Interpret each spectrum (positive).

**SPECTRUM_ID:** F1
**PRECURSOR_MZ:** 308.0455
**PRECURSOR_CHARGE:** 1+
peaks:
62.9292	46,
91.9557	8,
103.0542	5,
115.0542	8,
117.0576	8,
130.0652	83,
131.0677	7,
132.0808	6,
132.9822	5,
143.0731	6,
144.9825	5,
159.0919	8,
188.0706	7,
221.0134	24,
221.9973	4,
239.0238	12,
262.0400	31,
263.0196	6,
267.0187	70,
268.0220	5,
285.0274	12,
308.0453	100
Precursor loses CH2O2 to 262.0400. Fragments with one fitting formula: 115.0542 C9H7+, 103.0542 C8H7+. No formula scored well. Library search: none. Eluted at 681 s. CE 53.

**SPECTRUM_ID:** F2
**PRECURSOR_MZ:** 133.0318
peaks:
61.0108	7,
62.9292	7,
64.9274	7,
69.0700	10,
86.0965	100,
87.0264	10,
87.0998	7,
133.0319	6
Fragments with one fitting formula: 69.0700 C5H9+. No formula scored well. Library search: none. Eluted at 683 s. CE 53.

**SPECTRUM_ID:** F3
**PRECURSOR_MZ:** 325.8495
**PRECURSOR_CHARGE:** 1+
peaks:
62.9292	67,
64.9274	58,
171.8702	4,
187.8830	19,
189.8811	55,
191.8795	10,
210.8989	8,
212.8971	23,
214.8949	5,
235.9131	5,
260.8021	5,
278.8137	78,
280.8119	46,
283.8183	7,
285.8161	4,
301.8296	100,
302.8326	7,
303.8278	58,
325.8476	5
Likely inorganic or metal-containing ion. (p = 0.80). Eluted at 681 s. CE 53.

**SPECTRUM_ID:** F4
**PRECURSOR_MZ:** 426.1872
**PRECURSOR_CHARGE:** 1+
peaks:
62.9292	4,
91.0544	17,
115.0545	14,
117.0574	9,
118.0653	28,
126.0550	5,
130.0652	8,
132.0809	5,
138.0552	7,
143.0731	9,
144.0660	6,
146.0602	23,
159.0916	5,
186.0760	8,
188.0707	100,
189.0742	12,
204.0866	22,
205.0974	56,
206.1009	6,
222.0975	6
Tentative formulas, best first: C19H28N3O8+, score 0.79. Top candidate: [M+H]+ of C19H27N3O8. Under C19H28N3O8+: fragment formulas: 205.0974 C11H13N2O2+, 188.0707 C11H10NO2+. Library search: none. Eluted at 681 s. CE 53.

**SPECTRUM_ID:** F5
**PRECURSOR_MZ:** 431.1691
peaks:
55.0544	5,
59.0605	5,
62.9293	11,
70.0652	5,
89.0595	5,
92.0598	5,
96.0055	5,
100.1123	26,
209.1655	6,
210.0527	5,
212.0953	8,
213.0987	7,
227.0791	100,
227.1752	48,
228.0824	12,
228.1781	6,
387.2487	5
Main product ions: 227.0791 C11H12N2NaO2+, 213.0987 C8H13N4O3+, 100.1123 C6H14N+. Tentative composition C22H24N4NaO4+. (p = 0.56). Eluted at 681 s. CE 53.

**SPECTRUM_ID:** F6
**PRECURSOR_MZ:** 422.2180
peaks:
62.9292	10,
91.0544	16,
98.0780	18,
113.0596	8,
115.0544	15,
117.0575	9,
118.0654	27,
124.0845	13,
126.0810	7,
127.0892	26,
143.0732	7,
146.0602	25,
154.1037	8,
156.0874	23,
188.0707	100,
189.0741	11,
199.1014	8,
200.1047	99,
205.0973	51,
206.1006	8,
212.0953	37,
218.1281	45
Fragments with one fitting formula: 118.0654 C8H8N+, 115.0544 C9H7+, 113.0596 C6H9O2+, 91.0544 C7H7+. No formula scored well. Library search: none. Eluted at 681 s. CE 53.

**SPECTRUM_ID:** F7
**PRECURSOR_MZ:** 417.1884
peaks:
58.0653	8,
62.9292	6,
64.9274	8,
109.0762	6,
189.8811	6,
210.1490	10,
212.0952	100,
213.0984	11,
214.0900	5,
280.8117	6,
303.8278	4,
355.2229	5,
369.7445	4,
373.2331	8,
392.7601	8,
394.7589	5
Fragments with one fitting formula: 109.0762 C6H9N2+, 58.0653 C3H8N+. Tentative formulas, best first: C19H25N6O5+, score 0.15. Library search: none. The spectrum may be mixed. Eluted at 681 s. CE 53.

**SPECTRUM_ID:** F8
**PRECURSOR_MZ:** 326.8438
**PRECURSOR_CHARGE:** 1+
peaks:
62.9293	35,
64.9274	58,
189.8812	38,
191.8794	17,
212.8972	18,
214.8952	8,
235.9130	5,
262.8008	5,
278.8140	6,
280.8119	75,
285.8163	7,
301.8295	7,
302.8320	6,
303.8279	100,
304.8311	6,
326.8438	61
Likely inorganic or metal-containing ion. (p = 0.80). Eluted at 680 s. CE 53.

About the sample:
Instrument: Thermo Q Exactive Orbitrap
Run type: pooled QC
Method: MS/MS positive mode
Sample: chromatography: HILIC; SeQuant ZIC-pHILIC (150 x 4.2 mm, 5 um); material: Cultured cells
Data set: Chemoresistant Cancer Cell Lines are Characterized by Migratory, Amino Acid Metabolism, Protein Catabolism and IFN1 Signalling Perturbations
